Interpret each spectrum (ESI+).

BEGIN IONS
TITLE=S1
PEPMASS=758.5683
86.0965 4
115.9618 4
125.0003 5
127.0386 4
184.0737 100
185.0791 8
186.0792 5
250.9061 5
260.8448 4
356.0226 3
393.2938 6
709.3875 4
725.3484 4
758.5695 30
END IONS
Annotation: Ion C42H81NO8P+, likely [M+H]+ of C42H80NO8P; structure open. Eluted at 499 s.
Fragment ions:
758.5695 C42H81NO8P+ precursor
184.0737 C5H15NO4P+
125.0003 C2H6O4P+

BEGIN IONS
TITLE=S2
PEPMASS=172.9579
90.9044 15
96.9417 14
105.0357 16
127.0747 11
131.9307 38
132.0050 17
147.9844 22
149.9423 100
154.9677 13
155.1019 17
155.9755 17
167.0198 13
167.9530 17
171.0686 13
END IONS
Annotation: Reads as inorganic or metal-containing ion. Eluted at 538 s.

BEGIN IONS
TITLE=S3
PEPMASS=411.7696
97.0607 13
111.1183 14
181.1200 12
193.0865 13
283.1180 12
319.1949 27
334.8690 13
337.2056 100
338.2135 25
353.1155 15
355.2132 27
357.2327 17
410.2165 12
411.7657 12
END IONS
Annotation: Formula: undetermined. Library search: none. Eluted at 581 s.

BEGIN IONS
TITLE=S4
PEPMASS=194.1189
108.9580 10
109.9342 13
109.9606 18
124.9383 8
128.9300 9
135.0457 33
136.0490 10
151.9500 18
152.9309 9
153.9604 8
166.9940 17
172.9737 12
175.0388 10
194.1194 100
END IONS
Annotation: Ion formula probably C11H16NO2+. This scan alone may not settle the call. Eluted at 623 s.

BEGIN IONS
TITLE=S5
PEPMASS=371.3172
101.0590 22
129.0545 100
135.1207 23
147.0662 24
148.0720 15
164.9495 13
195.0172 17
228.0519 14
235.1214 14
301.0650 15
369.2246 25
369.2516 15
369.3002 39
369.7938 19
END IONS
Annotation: Ion formula C22H43O4+; adduct and structure open. This scan alone may not settle the call. Eluted at 628 s.

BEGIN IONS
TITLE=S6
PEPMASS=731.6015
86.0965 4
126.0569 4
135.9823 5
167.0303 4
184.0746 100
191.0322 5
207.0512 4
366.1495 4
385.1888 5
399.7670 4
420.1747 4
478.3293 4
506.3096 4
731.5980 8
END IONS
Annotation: Ion formula probably C41H84N2O6P+. This scan alone may not settle the call. Eluted at 635 s.
Fragment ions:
184.0746 C5H15NO4P+

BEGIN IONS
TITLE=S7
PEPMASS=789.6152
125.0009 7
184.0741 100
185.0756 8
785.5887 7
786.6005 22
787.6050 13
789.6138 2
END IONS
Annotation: A weak lead: PC 36:1, C44H86NO8P, [M+H]+. What was isolated is the M+1 isotope of that ion. Eluted at 658 s.

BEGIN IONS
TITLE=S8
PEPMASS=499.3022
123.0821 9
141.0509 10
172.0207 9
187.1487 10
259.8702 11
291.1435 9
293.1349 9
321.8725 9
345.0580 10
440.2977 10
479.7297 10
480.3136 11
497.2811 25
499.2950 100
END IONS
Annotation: Formula: undetermined. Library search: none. Eluted at 676 s.

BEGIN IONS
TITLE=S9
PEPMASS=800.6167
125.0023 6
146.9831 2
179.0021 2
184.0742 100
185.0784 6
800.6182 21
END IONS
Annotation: Ion C45H87NO8P+, likely [M+H]+ of C45H86NO8P; structure open. This scan alone may not settle the call. Eluted at 722 s.
Fragment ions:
800.6182 C45H87NO8P+ precursor
184.0742 C5H15NO4P+

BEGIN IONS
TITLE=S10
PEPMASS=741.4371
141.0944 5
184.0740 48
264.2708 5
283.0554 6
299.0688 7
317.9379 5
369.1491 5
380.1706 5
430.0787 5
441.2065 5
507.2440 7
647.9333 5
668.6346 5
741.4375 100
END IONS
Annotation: Formula: undetermined. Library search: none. Eluted at 736 s.

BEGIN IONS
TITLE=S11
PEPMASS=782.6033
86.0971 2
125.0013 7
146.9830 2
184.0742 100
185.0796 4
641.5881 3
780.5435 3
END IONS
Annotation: Ion formula probably C45H85NO7P+. Eluted at 752 s.
Fragment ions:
184.0742 C5H15NO4P+
125.0013 C2H6O4P+

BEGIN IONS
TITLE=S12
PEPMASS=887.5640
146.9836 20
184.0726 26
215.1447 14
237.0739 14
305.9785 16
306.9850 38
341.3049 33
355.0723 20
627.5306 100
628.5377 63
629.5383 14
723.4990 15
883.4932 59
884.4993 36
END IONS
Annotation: Likely the lipid PI 38:4 (C47H83O13P, [M+H]+). Eluted at 773 s.

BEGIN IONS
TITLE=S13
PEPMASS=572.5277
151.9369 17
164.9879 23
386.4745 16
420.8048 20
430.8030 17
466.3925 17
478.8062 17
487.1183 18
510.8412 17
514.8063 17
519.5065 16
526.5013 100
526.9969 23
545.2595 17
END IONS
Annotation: Reads as inorganic or metal-containing ion. Eluted at 832 s.

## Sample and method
Source: Mus musculus
Mass spectrometer: maXis 4G
Preparation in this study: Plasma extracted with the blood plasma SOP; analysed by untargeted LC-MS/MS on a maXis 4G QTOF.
Group: specific-pathogen-free mouse
Dataset: Nobel twin study blood plasma
Keywords: blood, serum, twins, NAFLD, Cirrhosis
MassIVE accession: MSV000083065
